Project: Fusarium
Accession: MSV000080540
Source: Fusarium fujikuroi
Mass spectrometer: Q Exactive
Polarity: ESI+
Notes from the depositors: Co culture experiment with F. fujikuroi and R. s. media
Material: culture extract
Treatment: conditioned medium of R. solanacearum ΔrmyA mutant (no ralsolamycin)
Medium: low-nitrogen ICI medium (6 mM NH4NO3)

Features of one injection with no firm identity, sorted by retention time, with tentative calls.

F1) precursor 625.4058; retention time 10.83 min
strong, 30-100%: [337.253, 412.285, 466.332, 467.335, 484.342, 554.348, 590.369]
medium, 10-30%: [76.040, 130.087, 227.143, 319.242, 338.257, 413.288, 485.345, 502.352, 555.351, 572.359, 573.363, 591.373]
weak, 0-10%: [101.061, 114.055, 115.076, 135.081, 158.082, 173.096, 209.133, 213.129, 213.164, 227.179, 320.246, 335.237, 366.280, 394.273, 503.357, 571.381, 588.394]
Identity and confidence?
C33H57N2O9+; most likely C33H53NO9 as [M+NH4]+. No structure assigned.
Peaks: m/z 590.369 C33H52NO8+; m/z 572.359 C33H50NO7+; m/z 554.348 C33H48NO6+; m/z 466.332 C30H44NO3+; m/z 412.285 C23H40O6+•; m/z 337.253 C24H33O+; m/z 335.237 C24H31O+; m/z 319.242 C24H31+; m/z 227.143 C16H19O+; m/z 213.164 C16H21+; m/z 213.129 C15H17O+; m/z 209.133 C16H17+; m/z 173.096 C12H13O+; m/z 158.082 C7H12NO3+; m/z 135.081 C9H11O+; m/z 130.087 C6H12NO2+; m/z 115.076 C6H11O2+; m/z 114.055 C5H8NO2+; m/z 101.061 C5H9O2+; m/z 76.040 C2H6NO2+

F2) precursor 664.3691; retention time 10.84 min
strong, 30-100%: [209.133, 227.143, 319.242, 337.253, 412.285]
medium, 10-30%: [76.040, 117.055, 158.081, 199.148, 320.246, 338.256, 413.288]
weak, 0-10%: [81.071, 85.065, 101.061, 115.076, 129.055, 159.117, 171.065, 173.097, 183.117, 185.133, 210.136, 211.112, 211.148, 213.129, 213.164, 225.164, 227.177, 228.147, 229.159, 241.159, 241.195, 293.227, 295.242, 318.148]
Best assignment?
By mass alone: 159.117 C12H15+, 129.055 C6H9O3+, 117.055 C5H9O3+, 115.076 C6H11O2+.

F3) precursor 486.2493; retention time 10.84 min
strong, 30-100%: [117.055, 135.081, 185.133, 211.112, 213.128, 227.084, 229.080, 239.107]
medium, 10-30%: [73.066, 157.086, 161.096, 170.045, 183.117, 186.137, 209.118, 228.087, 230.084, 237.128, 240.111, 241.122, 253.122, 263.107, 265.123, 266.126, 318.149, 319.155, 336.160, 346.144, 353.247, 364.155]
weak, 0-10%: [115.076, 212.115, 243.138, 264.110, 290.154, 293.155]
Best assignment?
By mass alone: 157.086 C8H13O3+, 135.081 C9H11O+, 117.055 C5H9O3+, 115.076 C6H11O2+.

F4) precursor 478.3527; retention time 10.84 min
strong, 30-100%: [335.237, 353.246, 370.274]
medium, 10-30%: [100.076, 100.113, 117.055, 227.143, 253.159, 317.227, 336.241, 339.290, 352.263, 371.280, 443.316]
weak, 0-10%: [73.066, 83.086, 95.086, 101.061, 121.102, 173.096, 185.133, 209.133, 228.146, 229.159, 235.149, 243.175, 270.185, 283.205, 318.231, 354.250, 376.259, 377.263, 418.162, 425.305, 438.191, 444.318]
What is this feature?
The ion is C28H48NO5+. Much of the strong signal is not assigned to this ion.

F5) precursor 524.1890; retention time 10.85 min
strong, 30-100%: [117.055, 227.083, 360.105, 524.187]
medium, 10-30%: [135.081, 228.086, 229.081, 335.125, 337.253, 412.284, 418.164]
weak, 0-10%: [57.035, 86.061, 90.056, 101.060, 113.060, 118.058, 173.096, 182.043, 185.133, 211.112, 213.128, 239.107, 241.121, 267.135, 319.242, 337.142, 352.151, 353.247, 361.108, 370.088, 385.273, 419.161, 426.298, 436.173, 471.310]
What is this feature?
By mass alone: 135.081 C9H11O+, 117.055 C5H9O3+, 113.060 C6H9O2+, 101.060 C5H9O2+, 90.056 C3H8NO2+.

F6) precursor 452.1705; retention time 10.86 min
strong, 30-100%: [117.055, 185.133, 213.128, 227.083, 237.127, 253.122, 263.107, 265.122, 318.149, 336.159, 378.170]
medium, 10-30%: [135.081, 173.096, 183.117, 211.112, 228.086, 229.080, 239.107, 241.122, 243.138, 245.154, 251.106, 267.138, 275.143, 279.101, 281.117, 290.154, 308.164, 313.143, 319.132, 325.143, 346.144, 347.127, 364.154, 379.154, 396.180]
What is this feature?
By mass alone: 135.081 C9H11O+, 117.055 C5H9O3+.

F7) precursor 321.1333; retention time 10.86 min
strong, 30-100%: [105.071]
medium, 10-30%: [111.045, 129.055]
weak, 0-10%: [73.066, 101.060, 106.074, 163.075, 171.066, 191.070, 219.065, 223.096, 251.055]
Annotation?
C17H21O6+; most likely C17H20O6 as [M+H]+. No structure assigned.
Peaks: m/z 223.096 C12H15O4+; m/z 219.065 C12H11O4+; m/z 191.070 C11H11O3+; m/z 171.066 C8H11O4+; m/z 163.075 C10H11O2+; m/z 129.055 C6H9O3+; m/z 111.045 C6H7O2+; m/z 105.071 C8H9+; m/z 101.060 C5H9O2+; m/z 73.066 C4H9O+

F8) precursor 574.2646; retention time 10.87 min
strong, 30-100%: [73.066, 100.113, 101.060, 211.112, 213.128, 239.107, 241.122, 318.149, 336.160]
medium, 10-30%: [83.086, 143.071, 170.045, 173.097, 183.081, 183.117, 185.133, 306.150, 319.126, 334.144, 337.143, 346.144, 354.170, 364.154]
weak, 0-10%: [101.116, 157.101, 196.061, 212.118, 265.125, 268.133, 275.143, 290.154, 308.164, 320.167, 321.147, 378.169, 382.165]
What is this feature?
C30H40NO10+; most likely C30H39NO10 as [M+H]+. No structure assigned.
Peaks: m/z 382.165 C22H24NO5+; m/z 364.154 C22H22NO4+; m/z 354.170 C18H26O7+•; m/z 337.143 C21H21O4+; m/z 336.160 C21H22NO3+; m/z 334.144 C21H20NO3+; m/z 320.167 C21H22NO2+; m/z 319.126 C13H21NO8+•; m/z 318.149 C21H20NO2+; m/z 306.150 C20H20NO2+; m/z 290.154 C20H20NO+; m/z 268.133 C17H18NO2+; m/z 241.122 C16H17O2+; m/z 239.107 C16H15O2+; m/z 213.128 C15H17O+; m/z 211.112 C15H15O+; m/z 196.061 C9H10NO4+; m/z 185.133 C14H17+; m/z 183.117 C14H15+; m/z 183.081 C13H11O+; m/z 173.097 C12H13O+; m/z 170.045 C7H8NO4+; m/z 157.101 C12H13+; m/z 143.071 C7H11O3+; m/z 101.060 C5H9O2+; m/z 100.113 C6H14N+; m/z 83.086 C6H11+; m/z 73.066 C4H9O+

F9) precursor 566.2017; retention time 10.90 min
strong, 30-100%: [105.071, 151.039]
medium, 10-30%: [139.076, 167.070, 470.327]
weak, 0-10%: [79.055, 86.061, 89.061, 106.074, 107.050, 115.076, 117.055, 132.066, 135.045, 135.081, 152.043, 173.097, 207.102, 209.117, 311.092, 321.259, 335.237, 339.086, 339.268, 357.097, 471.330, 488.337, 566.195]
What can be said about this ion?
C28H33NNaO10+; most likely C28H33NO10 as [M+Na]+. No structure assigned. Another ion of the same compound would help confirm this.
Peaks: m/z 311.092 C18H15O5+; m/z 173.097 C12H13O+; m/z 167.070 C9H11O3+; m/z 151.039 C8H7O3+; m/z 139.076 C8H11O2+; m/z 135.081 C9H11O+; m/z 135.045 C8H7O2+; m/z 132.066 C5H10NO3+; m/z 117.055 C5H9O3+; m/z 115.076 C6H11O2+; m/z 107.050 C7H7O+; m/z 105.071 C8H9+; m/z 79.055 C6H7+

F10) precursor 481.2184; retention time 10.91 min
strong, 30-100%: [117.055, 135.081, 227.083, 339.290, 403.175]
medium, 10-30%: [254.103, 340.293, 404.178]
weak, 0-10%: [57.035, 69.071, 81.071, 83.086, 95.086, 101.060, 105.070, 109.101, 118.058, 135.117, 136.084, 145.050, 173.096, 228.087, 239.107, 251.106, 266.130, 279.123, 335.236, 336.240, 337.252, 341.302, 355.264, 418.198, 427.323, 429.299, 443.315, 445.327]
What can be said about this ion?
By mass alone: 135.081 C9H11O+, 117.055 C5H9O3+, 101.060 C5H9O2+.

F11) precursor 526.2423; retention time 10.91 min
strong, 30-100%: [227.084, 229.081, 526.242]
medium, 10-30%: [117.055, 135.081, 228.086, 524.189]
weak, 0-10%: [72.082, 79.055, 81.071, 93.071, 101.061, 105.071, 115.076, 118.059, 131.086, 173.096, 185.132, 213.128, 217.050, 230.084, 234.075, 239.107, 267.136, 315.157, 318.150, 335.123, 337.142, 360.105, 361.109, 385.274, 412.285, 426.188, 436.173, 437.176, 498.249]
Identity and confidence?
By mass alone: 135.081 C9H11O+, 131.086 C10H11+, 117.055 C5H9O3+, 115.076 C6H11O2+, 105.071 C8H9+, 101.061 C5H9O2+, 93.071 C7H9+, 81.071 C6H9+.

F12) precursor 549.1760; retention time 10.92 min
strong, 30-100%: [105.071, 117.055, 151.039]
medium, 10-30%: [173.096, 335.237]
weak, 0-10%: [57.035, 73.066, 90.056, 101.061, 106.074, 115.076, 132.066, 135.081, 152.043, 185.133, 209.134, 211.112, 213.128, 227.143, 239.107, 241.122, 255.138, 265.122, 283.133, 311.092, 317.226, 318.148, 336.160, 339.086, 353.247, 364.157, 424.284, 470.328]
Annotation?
Best ion formula, uncertain: C30H29O10+.
Peaks: m/z 339.086 C19H15O6+; m/z 311.092 C18H15O5+; m/z 283.133 C18H19O3+; m/z 265.122 C18H17O2+; m/z 255.138 C17H19O2+; m/z 239.107 C16H15O2+; m/z 213.128 C15H17O+; m/z 185.133 C14H17+; m/z 173.096 C12H13O+; m/z 151.039 C8H7O3+; m/z 135.081 C9H11O+; m/z 117.055 C5H9O3+; m/z 115.076 C6H11O2+; m/z 105.071 C8H9+; m/z 73.066 C4H9O+

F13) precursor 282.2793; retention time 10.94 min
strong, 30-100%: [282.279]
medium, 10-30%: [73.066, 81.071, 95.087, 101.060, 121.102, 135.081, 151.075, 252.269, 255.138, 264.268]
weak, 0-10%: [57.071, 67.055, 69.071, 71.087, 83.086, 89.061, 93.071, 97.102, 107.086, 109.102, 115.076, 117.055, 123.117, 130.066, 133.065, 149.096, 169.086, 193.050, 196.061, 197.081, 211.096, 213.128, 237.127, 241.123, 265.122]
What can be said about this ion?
The ion is C18H36NO+.

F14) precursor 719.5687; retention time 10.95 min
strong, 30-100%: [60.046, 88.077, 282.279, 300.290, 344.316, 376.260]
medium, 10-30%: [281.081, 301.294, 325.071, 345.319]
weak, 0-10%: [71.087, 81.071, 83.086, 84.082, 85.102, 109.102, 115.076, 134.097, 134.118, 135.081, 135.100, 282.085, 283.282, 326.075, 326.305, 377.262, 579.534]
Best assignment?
By mass alone: 135.081 C9H11O+, 134.097 C9H12N+, 88.077 C4H10NO+.

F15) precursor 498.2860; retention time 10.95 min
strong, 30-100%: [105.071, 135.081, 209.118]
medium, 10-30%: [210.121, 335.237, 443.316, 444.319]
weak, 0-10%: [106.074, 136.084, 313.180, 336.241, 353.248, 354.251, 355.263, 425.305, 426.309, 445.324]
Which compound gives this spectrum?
Best ion formula, uncertain: C29H40NO6+.
Peaks: m/z 353.248 C24H33O2+; m/z 335.237 C24H31O+; m/z 313.180 C20H25O3+; m/z 209.118 C12H17O3+; m/z 135.081 C9H11O+; m/z 105.071 C8H9+

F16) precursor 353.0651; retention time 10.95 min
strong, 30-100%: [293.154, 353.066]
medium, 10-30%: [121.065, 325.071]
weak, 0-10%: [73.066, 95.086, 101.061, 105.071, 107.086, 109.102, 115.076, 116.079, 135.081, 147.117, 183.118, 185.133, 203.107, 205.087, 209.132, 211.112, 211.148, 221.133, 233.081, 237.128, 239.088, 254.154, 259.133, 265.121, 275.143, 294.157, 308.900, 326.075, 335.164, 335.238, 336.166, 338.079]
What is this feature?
Best ion formula, uncertain: C19H13O7+.
